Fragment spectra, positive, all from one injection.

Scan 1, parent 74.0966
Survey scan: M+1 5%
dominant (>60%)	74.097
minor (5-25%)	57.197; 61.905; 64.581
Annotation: Composition C4H12N+; not identified further. This scan alone may not settle the call. Observed at 22.3 min. Energy setting: 35.

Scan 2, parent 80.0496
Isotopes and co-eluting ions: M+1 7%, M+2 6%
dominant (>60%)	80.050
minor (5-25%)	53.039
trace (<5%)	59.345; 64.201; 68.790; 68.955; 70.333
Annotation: Composition C5H6N+; not identified further. (p = 1.00). Observed at 22.2 min. Energy setting: 35.

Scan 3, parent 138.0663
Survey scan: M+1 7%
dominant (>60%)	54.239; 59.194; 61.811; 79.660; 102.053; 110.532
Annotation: Ion formula probably C6H8N3O+. This scan alone may not settle the call. Much of the strong signal is not assigned to this ion. Observed at 22.2 min. Energy setting: 35.

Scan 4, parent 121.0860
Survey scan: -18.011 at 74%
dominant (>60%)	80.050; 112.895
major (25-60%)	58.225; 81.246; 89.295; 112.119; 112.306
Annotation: Ion formula probably C5H13O3+. Much of the strong signal is not assigned to this ion. Observed at 22.3 min. Energy setting: 35.

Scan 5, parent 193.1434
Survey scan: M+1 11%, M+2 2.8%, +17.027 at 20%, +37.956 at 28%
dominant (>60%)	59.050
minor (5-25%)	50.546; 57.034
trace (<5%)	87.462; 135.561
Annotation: C9H21O4+; most likely C9H20O4 as [M+H]+. No structure assigned. Class: Organooxygen compounds. (p = 0.97). Observed at 22.3 min. Energy setting: 35.
Candidates for C9H20O4 [M+H]+, with the chance of each: 2-[2-(2-hydroxypropoxy)propoxy]propan-1-ol, CC(O)COC(C)COC(C)CO 0.19; 1-[2-(2-hydroxypropoxy)propoxy]propan-2-ol, CC(O)COCC(C)OCC(C)O 0.10; 3-[3-(3-hydroxypropoxy)propoxy]propan-1-ol, OCCCOCCCOCCCO 0.07; other 0.64

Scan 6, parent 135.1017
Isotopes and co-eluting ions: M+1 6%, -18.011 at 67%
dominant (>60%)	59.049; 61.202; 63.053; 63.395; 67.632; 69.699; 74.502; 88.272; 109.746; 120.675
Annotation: Composition C6H15O3+; not identified further. This scan alone may not settle the call. Much of the strong signal is not assigned to this ion. Observed at 22.3 min. Energy setting: 35.

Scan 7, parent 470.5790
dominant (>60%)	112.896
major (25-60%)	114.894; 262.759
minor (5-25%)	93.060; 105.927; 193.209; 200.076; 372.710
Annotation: Reads as inorganic or metal-containing ion. (p = 0.80). Observed at 22.2 min. Energy setting: 35.

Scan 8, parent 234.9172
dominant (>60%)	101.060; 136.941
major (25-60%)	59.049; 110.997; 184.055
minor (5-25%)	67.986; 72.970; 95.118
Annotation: Losses from the precursor: H3PO4 to 136.941. The spectrum may be mixed. Observed at 22.2 min. Energy setting: 35.

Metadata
Species: Vibrio cholerae
Mass spectrometer: Thermo Fusion Orbitrap
Method: hilic pos
Strain: N16961 background
Material: bacterial cells
Sample: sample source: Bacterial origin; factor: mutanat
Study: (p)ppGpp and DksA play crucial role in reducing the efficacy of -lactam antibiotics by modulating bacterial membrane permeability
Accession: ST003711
